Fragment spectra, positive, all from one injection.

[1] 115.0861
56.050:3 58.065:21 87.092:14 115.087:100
[M+H]+ of C5H10N2O; best candidate, uncertain: 1,3-Dimethyl-2-imidazolidinone, CN1CCN(C)C1=O. Observed at 280 s.
Possible structures for C5H10N2O [M+H]+ (probability): 1,3-Dimethyl-2-imidazolidinone, CN1CCN(C)C1=O 0.68 | 1-methylpiperazin-2-one, CN1CCNCC1=O 0.07 | other 0.25
Fragment ions: 115.087 = C5H11N2O+ precursor | 87.092 = C4H11N2+ | 58.065 = C3H8N+ | 56.050 = C3H6N+

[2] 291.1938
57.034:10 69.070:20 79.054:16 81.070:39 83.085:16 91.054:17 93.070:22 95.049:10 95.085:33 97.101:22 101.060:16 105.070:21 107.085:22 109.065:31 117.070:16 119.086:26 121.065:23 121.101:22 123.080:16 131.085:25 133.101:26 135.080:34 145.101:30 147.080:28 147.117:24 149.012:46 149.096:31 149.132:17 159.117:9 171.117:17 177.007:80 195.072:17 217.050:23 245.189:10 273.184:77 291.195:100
Ion formula C18H27O3+; adduct and structure open. Observed at 281 s.
Fragment ions: 291.195 = C18H27O3+ precursor | 273.184 = C18H25O2+ | 245.189 = C17H25O+ | 171.117 = C13H15+ | 159.117 = C12H15+ | 149.132 = C11H17+ | 149.096 = C10H13O+ | 147.117 = C11H15+ | 147.080 = C10H11O+ | 145.101 = C11H13+ | 135.080 = C9H11O+ | 133.101 = C10H13+ | 131.085 = C10H11+ | 123.080 = C8H11O+ | 121.101 = C9H13+ | 121.065 = C8H9O+ | 119.086 = C9H11+ | 117.070 = C9H9+ | 109.065 = C7H9O+ | 107.085 = C8H11+ | 105.070 = C8H9+ | 101.060 = C5H9O2+ | 97.101 = C7H13+ | 95.085 = C7H11+ | 95.049 = C6H7O+ | 93.070 = C7H9+ | 91.054 = C7H7+ | 83.085 = C6H11+ | 81.070 = C6H9+ | 79.054 = C6H7+ | 69.070 = C5H9+ | 57.034 = C3H5O+

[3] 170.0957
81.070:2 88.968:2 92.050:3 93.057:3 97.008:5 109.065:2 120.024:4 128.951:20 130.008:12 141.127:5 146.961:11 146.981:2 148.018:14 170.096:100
Tentative composition C12H12N+. Observed at 281 s.

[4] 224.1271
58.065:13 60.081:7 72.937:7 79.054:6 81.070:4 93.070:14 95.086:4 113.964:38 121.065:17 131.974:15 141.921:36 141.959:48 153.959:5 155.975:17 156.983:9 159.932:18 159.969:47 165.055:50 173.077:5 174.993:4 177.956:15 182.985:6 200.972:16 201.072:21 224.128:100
Tentative composition C12H18NO3+. This spectrum alone may not be enough to confirm it. Some main peaks are unassigned, so the spectrum may be mixed. Observed at 282 s.

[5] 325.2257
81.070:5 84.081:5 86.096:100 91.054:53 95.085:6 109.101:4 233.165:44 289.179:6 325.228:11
Likely Denatonium, CC[N+](CC)(CC(=O)Nc1c(C)cccc1C)Cc1ccccc1 (C21H29N2O, [M]+). Likely class: Carboxylic acids and derivatives. Observed at 282 s.
Possible structures for C21H29N2O [M]+ (probability): Denatonium, CC[N+](CC)(CC(=O)Nc1c(C)cccc1C)Cc1ccccc1 0.88 | other 0.12
Fragment ions: 325.228 = C21H29N2O+ precursor | 233.165 = C14H21N2O+ | 109.101 = C8H13+ | 95.085 = C7H11+ | 91.054 = C7H7+ benzyl/tropylium | 86.096 = C5H12N+ | 84.081 = C5H10N+ | 81.070 = C6H9+

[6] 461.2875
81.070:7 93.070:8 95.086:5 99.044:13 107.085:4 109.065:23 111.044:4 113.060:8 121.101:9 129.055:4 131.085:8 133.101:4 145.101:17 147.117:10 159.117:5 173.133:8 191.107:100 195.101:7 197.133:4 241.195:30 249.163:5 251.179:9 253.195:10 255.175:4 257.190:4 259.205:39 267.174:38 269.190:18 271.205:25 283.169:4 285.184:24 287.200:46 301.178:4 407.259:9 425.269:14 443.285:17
Tentative composition C27H41O6+. A better scan would help confirm this. Observed at 282 s.
Fragment ions: 425.269 = C27H37O4+ | 407.259 = C27H35O3+ | 287.200 = C19H27O2+ | 285.184 = C19H25O2+ | 283.169 = C19H23O2+ | 271.205 = C19H27O+ | 269.190 = C19H25O+ | 267.174 = C19H23O+ | 259.205 = C18H27O+ | 257.190 = C18H25O+ | 255.175 = C18H23O+ | 253.195 = C19H25+ | 251.179 = C19H23+ | 249.163 = C19H21+ | 241.195 = C18H25+ | 197.133 = C15H17+ | 195.101 = C11H15O3+ | 191.107 = C12H15O2+ | 173.133 = C13H17+ | 159.117 = C12H15+ | 147.117 = C11H15+ | 145.101 = C11H13+ | 133.101 = C10H13+ | 131.085 = C10H11+ | 129.055 = C6H9O3+ | 121.101 = C9H13+ | 113.060 = C6H9O2+ | 111.044 = C6H7O2+ | 109.065 = C7H9O+ | 107.085 = C8H11+ | 99.044 = C5H7O2+ | 95.086 = C7H11+ | 93.070 = C7H9+ | 81.070 = C6H9+

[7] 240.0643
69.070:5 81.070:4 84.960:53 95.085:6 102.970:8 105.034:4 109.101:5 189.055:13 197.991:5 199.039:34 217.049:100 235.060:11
Probably not a sample metabolite as such: calcium adduct ion, CaC8H14N3O3+. Observed at 283 s.

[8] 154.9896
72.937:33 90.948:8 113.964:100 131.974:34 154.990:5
Reads as inorganic or metal-containing ion. Observed at 283 s.

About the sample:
Organism: Equus quagga boehmi
MS platform: Q Exactive
Study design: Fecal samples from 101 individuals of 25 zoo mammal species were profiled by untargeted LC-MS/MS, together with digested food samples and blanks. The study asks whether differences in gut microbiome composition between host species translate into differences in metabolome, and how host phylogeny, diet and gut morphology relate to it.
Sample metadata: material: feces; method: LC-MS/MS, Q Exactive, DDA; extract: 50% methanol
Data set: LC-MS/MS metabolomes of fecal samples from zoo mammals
